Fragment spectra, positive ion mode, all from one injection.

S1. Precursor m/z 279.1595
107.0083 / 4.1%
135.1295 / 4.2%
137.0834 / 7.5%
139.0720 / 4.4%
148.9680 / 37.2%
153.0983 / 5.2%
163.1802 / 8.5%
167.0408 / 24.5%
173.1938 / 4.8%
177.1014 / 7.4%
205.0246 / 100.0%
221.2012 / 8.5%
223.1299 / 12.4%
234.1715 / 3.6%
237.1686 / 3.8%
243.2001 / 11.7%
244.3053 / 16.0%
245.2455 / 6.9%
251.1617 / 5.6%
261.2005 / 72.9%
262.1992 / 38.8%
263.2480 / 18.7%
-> The ion is C16H23O4+. A better scan would help confirm this. Some main peaks are unassigned, so the spectrum may be mixed. Eluted at 29.7 min.

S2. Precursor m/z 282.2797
95.0854 / 3.9% = C7H11+
97.1011 / 6.0% = C7H13+
100.0757 / 2.6% = C5H10NO+
109.1013 / 3.5% = C8H13+
111.1169 / 4.6% = C8H15+
114.0914 / 4.8% = C6H12NO+
121.1013 / 3.1% = C9H13+
123.1171 / 2.6% = C9H15+
128.1073 / 4.4% = C7H14NO+
135.1172 / 5.6% = C10H15+
139.1120 / 2.4% = C9H15O+
142.1229 / 3.8% = C8H16NO+
149.1328 / 5.3% = C11H17+
156.1386 / 2.8% = C9H18NO+
163.1484 / 3.8%
170.1543 / 3.0% = C10H20NO+
177.1643 / 2.6%
184.1700 / 2.4% = C11H22NO+ (C7H14 lost)
198.1857 / 2.5% = C12H24NO+ (C6H12 lost)
247.2427 / 24.1% = C18H31+ (H2O + NH3 lost)
265.2531 / 25.0% = C18H33O+ (NH3 lost)
282.2797 / 100.0% = C18H36NO+ precursor
-> Tentatively the lipid FA 18:1 amide (C18H35NO, [M+H]+). Estimated probability 0.61. Eluted at 29.7 min.

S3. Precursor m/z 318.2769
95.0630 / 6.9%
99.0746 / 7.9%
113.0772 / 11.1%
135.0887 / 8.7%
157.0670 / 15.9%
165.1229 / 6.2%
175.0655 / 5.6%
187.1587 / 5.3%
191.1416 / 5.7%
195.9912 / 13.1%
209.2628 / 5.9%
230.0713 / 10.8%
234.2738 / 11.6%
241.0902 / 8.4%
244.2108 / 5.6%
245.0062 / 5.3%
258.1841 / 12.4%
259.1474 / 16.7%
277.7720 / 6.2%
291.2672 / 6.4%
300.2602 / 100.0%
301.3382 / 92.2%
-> Ion formula probably C19H37NNaO+. Another ion of the same compound would help confirm this. Some main peaks are unassigned, so the spectrum may be mixed. Eluted at 29.8 min.

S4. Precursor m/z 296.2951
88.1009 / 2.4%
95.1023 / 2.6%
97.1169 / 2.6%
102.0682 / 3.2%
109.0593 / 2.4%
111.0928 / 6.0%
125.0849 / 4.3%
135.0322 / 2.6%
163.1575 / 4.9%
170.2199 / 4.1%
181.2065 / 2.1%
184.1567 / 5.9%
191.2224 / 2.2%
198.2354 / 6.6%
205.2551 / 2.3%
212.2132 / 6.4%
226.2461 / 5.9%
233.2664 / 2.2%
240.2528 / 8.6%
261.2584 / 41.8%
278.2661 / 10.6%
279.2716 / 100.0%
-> Ion formula probably C19H38NO+. Eluted at 29.9 min.

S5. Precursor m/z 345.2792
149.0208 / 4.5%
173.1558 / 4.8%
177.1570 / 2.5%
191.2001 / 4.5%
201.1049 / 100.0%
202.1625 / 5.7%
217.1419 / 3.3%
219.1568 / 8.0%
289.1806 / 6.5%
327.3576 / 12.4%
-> The ion is C23H37O2+. A better scan would help confirm this. Some main peaks are unassigned, so the spectrum may be mixed. Eluted at 29.9 min.

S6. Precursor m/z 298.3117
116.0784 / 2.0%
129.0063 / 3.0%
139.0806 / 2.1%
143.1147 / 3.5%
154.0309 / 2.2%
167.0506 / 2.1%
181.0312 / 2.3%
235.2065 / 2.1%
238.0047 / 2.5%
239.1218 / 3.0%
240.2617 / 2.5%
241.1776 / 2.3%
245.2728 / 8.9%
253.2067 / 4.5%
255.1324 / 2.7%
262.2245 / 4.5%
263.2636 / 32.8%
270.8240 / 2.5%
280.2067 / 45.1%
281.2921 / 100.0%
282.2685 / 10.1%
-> Ion formula probably C19H40NO+. A better scan would help confirm this. Some main peaks are unassigned, so the spectrum may be mixed. Eluted at 29.9 min.

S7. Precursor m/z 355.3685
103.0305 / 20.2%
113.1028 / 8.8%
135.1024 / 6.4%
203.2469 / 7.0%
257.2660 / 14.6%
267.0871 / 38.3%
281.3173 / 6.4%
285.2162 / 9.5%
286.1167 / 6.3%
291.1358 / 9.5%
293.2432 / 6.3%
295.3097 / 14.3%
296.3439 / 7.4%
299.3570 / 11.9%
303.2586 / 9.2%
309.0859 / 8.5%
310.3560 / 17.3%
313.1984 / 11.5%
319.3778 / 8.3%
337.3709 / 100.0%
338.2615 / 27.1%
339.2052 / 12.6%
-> Likely siloxane background ion. A better scan would help confirm this. Estimated probability 0.93. Eluted at 30.1 min.

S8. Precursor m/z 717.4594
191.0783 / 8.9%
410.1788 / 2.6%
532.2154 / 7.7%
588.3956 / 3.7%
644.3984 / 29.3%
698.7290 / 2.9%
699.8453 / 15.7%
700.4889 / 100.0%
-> Ion formula probably C42H61N4O6+. A better scan would help confirm this. Some main peaks are unassigned, so the spectrum may be mixed. Eluted at 30.2 min.

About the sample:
Organism: Homo sapiens
Acquired on: LTQ Orbitrap Velos
Time: 3 hours
Method: lipidomics, positive mode
Material: Calu-3 2B4 cells
Treatment: icMERS-CoV infection
Data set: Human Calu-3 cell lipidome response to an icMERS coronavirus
